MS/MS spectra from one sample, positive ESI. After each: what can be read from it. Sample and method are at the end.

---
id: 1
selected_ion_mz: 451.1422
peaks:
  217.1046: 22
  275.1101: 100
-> Losses from the precursor: C6H8O6 to 275.1101. Candidate ion formulas, none certain: C22H27O8S+ 0.69; C16H28NaO13+ 0.22. If right, neutral C22H26O8S, [M+H]+. If C22H27O8S+: fragments: 275.1101 C16H19O2S+, 217.1046 C14H17S+. Energy setting: 50.

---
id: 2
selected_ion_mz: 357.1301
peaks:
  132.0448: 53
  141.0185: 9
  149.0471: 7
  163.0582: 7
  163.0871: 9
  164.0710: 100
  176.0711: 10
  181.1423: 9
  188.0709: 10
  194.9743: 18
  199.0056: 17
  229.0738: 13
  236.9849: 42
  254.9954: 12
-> Low-mass fragments fit 141.0185 C6H5O4+. Energy setting: 40.

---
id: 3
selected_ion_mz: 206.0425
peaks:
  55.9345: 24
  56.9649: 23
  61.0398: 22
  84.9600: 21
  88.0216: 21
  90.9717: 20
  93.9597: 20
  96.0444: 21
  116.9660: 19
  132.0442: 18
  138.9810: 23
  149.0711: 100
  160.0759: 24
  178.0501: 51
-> Low-mass fragments fit 96.0444 C5H6NO+. Energy setting: 40.

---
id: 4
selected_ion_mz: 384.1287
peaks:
  70.0650: 4
  109.0283: 2
  122.0601: 30  # C7H8NO+
  146.0601: 3
  151.0386: 2
  162.0552: 2
  162.0916: 8  # C10H12NO+
  190.0863: 6  # C11H12NO2+ (C6H10O7 lost)
  190.1227: 6  # C12H16NO+ (C5H6O8 lost)
  196.0284: 5
  208.0607: 3
  208.0969: 100  # C11H14NO3+ (C6H8O6 lost)
  208.1334: 6  # C12H18NO2+ (C5H4O7 lost)
  214.0383: 3
-> C17H22NO9+; most likely C17H21NO9 as [M+H]+. No structure assigned. Energy setting: 50.

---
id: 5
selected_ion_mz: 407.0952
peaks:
  70.0651: 4
  86.0600: 3
  98.0600: 2
  107.0585: 2
  199.0213: 3
  213.1237: 6
  231.0418: 3
  231.0630: 100  # C11H12NaO4+ (C6H8O6 lost)
  231.1128: 7
  231.1497: 4
  240.0191: 3
  310.1758: 5
  389.1346: 2
  407.0959: 13  # precursor
-> C17H20NaO10+; most likely C17H20O10 as [M+Na]+. No structure assigned. This ion alone may not settle the call. Energy setting: 30.

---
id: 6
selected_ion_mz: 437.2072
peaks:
  74.0603: 63  # C3H8NO+
  84.0446: 17  # C4H6NO+
  86.0967: 44  # C5H12N+
  110.0715: 57  # C5H8N3+
  114.0374: 18  # C5H8NS+
  119.0817: 19  # C4H11N2O2+
  141.0661: 32  # C6H9N2O2+
  160.0429: 100  # C6H10NO2S+
  185.0924: 45  # C8H13N2O3+
  188.0378: 91  # C7H10NO3S+
  200.1284: 33  # C10H18NO3+
  205.0644: 82
  243.0800: 15  # C10H15N2O3S+ (C7H18N2O4 lost)
  247.1113: 23  # C10H19N2O3S+ (C7H14N2O4 lost)
-> C17H33N4O7S+; most likely C17H32N4O7S as [M+H]+. No structure assigned. Energy setting: 40.

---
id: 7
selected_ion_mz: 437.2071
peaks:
  74.0603: 16  # C3H8NO+
  84.0446: 10  # C4H6NO+
  86.0967: 17  # C5H12N+
  110.0715: 17  # C5H8N3+
  119.0817: 11  # C4H11N2O2+
  160.0429: 25  # C6H10NO2S+
  185.0923: 49  # C8H13N2O3+
  188.0378: 25  # C7H10NO3S+
  200.1284: 14  # C10H18NO3+
  205.0644: 100
  243.0801: 18  # C10H15N2O3S+ (C7H18N2O4 lost)
  271.0751: 11
  306.1118: 23  # C11H20N3O5S+ (C6H13NO2 lost)
  336.1592: 15  # C13H26N3O5S+ (C4H7NO2 lost)
-> C17H33N4O7S+; most likely C17H32N4O7S as [M+H]+. No structure assigned. Energy setting: 30.

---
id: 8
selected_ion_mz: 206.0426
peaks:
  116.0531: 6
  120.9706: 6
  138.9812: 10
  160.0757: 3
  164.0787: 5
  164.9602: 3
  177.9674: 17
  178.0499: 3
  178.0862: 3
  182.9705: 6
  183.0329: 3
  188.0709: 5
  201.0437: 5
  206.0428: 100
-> Unknown. Energy setting: 15.

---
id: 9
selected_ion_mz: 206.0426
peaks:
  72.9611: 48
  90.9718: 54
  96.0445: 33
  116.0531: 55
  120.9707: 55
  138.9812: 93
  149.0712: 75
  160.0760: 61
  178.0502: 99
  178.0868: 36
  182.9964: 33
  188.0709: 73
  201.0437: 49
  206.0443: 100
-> Low-mass fragments fit 96.0445 C5H6NO+. Energy setting: 25.

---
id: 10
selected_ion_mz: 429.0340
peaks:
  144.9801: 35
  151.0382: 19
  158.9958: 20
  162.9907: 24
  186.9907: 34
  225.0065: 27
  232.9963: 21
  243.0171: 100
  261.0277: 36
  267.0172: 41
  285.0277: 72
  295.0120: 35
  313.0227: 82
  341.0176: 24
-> Reads as metal adduct ion. Energy setting: 30.

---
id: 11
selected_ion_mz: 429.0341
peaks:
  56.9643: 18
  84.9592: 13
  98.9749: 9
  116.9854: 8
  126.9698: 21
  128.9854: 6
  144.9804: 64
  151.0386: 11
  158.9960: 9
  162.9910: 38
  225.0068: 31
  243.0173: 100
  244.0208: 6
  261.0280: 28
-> Reads as metal adduct ion. Energy setting: 50.

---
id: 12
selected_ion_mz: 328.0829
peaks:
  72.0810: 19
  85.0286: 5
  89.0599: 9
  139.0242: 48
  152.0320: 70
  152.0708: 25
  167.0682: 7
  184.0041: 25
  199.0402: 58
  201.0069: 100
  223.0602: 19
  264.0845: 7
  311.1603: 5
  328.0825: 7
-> Losses from the precursor: C5H7NO3 to 199.0402. Low-mass fragments fit 89.0599 C4H9O2+, 72.0810 C4H10N+. Energy setting: 25.

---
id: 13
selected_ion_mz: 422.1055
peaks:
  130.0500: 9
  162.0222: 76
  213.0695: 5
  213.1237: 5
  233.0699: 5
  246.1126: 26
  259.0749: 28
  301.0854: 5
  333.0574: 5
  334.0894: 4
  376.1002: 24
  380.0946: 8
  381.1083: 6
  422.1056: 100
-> Losses from the precursor: C2H2O to 380.0946, CH2O2 to 376.1002. Candidate ion formulas, none certain: C15H24N3O7S2+ 0.72. If right, neutral C15H23N3O7S2, [M+H]+. If C15H24N3O7S2+: fragments: 380.0946 C13H22N3O6S2+, 376.1002 C14H22N3O5S2+, 334.0894 C12H20N3O4S2+, 333.0574 C12H17N2O5S2+, 301.0854 C12H17N2O5S+, 259.0749 C10H15N2O4S+, 246.1126 C14H16NO3+, 213.1237 C10H17N2O3+, 213.0695 C9H13N2O2S+, 162.0222 C5H8NO3S+, 130.0500 C5H8NO3+. Energy setting: 20.

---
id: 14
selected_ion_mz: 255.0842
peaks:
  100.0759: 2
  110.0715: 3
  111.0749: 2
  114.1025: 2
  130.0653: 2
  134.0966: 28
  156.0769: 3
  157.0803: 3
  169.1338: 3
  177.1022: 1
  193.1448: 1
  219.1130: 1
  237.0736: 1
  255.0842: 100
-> Low-mass fragments fit 156.0769 C6H10N3O2+, 134.0966 C9H12N+, 130.0653 C9H8N+, 114.1025 C5H12N3+, 110.0715 C5H8N3+, 100.0759 C5H10NO+. Energy setting: 25.

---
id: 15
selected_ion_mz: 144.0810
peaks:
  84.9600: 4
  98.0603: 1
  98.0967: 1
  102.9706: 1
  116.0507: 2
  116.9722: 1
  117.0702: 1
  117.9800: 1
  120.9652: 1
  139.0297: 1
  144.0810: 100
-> Best ion formula, uncertain: C10H10N+. Energy setting: 15.

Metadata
Study organism: Homo sapiens
Project: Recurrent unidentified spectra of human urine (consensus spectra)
